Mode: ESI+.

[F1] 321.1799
196.097 / 1000 = C10H14NO3+; 321.179 / 248 = C17H25N2O4+ (precursor); 108.081 / 211 = C7H10N+; 126.091 / 193 = C7H12NO+; 83.086 / 130 = C6H11+; 86.097 / 107 = C5H12N+; 197.100 / 99; 303.168 / 98; 261.160 / 98 = C15H21N2O2+; 178.086 / 79 = C10H12NO2+; 136.076 / 77 = C8H10NO+; 55.055 / 74 = C4H7+; 84.081 / 72 = C5H10N+; 302.157 / 70; 168.102 / 56 = C9H14NO2+; 258.168 / 55; 233.164 / 52 = C14H21N2O+; 81.070 / 48 = C6H9+; 95.086 / 44 = C7H11+; 70.065 / 42 = C4H8N+; 124.076 / 40 = C7H10NO+; 109.101 / 37
Assignment: Ion formula probably C17H25N2O4+. RT 2.6 min.

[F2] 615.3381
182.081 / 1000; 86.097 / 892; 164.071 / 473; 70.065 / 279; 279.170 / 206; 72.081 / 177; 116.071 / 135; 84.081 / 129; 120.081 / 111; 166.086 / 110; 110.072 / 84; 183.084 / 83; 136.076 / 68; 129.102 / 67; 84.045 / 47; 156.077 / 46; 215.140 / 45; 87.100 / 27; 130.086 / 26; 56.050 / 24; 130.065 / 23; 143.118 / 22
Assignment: Fragments with one fitting formula: 120.081 C8H10N+, 116.071 C5H10NO2+, 86.097 C5H12N+, 84.081 C5H10N+, 72.081 C4H10N+, 70.065 C4H8N+. No confident formula. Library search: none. RT 2.7 min.

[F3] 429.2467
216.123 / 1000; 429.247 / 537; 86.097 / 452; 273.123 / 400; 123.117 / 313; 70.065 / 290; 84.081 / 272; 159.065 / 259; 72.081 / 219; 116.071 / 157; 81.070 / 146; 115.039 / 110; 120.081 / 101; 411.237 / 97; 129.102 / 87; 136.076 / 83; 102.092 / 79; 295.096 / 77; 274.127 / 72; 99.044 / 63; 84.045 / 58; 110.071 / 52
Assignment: Fragments with one fitting formula: 123.117 C9H15+, 120.081 C8H10N+, 116.071 C5H10NO2+, 115.039 C5H7O3+, 102.092 C5H12NO+, 86.097 C5H12N+, 84.081 C5H10N+, 84.045 C4H6NO+, 81.070 C6H9+, 72.081 C4H10N+, 70.065 C4H8N+. No confident formula. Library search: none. RT 2.6 min.

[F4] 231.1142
231.112 / 1000 = C13H15N2O2+ (precursor); 91.054 / 166 = C7H7+; 186.091 / 150 = C12H12NO+; 203.118 / 140 = C12H15N2O+; 175.087 / 134 = C10H11N2O+; 114.066 / 128; 72.081 / 111 = C4H10N+; 130.065 / 99 = C9H8N+; 84.081 / 92 = C5H10N+; 86.096 / 73; 197.116 / 53; 194.118 / 51; 81.070 / 51 = C6H9+; 127.111 / 51; 84.044 / 50 = C4H6NO+; 109.101 / 50; 148.120 / 48; 165.151 / 45; 179.148 / 45; 95.085 / 44 = C7H11+; 56.965 / 43; 189.086 / 42
Assignment: Ion formula C13H15N2O2+; adduct and structure open. Likely class: Carboxylic acids and derivatives. This scan alone may not settle the call. RT 2.7 min.
Candidates, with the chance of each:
O=C1NC2CCC(=O)N2C1Cc1ccccc1 as [M+H]+ 0.06
3-benzyl-6-(2-hydroxyethyl)piperazine-2,5-dione, O=C1NC(Cc2ccccc2)C(=O)NC1CCO as [M+H-H2O]+ 0.04
not listed 0.90

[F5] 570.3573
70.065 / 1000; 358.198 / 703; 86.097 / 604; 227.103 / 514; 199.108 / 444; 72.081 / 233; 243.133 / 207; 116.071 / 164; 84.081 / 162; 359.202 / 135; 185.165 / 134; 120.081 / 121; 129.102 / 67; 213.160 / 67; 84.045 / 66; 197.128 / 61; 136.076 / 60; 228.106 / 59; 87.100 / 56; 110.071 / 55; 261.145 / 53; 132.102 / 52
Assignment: Fragments with one fitting formula: 120.081 C8H10N+, 116.071 C5H10NO2+, 86.097 C5H12N+, 84.081 C5H10N+, 84.045 C4H6NO+, 72.081 C4H10N+, 70.065 C4H8N+. No confident formula. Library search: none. RT 2.7 min.

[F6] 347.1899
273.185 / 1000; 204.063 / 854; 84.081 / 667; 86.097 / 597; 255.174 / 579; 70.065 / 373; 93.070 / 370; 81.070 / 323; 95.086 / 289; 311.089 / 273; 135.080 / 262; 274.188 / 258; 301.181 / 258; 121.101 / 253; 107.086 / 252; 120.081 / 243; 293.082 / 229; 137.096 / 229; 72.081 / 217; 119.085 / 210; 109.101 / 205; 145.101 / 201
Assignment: Fragments with one fitting formula: 145.101 C11H13+, 120.081 C8H10N+, 119.085 C9H11+, 109.101 C8H13+, 107.086 C8H11+, 95.086 C7H11+, 93.070 C7H9+, 86.097 C5H12N+, 84.081 C5H10N+, 81.070 C6H9+, 72.081 C4H10N+, 70.065 C4H8N+. No confident formula. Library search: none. RT 2.6 min.

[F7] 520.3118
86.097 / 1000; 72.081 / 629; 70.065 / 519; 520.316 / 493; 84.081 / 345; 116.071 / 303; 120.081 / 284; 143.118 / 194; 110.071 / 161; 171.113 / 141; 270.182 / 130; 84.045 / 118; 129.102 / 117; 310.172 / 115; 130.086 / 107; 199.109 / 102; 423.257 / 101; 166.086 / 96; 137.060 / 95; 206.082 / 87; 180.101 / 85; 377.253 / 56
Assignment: Fragments with one fitting formula: 120.081 C8H10N+, 116.071 C5H10NO2+, 86.097 C5H12N+, 84.081 C5H10N+, 84.045 C4H6NO+, 72.081 C4H10N+, 70.065 C4H8N+. No confident formula. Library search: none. RT 2.7 min.

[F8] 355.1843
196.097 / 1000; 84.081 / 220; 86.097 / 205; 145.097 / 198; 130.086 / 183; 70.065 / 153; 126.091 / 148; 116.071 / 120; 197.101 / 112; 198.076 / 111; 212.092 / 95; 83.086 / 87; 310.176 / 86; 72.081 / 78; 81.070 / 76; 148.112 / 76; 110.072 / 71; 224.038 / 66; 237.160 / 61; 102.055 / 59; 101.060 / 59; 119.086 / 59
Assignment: Fragments with one fitting formula: 148.112 C10H14N+, 145.097 C6H13N2O2+, 130.086 C6H12NO2+, 119.086 C9H11+, 116.071 C5H10NO2+, 102.055 C4H8NO2+, 86.097 C5H12N+, 84.081 C5H10N+, 83.086 C6H11+, 81.070 C6H9+, 72.081 C4H10N+, 70.065 C4H8N+. No confident formula. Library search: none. RT 2.6 min.

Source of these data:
Sample origin: Mus musculus
Mass spectrometer: Q Exactive
Preparation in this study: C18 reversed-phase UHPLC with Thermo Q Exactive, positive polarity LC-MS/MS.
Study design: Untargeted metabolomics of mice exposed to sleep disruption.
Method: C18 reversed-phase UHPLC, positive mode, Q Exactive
Treatment: sleep disruption (group not specified)
Strain: C57BL/6N
Title: ONR MouseStudy
